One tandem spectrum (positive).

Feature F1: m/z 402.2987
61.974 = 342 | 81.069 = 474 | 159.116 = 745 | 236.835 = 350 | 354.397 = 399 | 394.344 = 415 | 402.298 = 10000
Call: Composition C25H40NO3+; not identified further. RT 12.1 min.

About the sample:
Sample origin: Homo sapiens
Acquired on: Orbitrap Fusion Lumos
Method: C18 HSS T3, positive mode
Material: plasma (NIST RM 8231 suite)
Extract: cold ethanol protein precipitation
Group: suite 2 material A
Title: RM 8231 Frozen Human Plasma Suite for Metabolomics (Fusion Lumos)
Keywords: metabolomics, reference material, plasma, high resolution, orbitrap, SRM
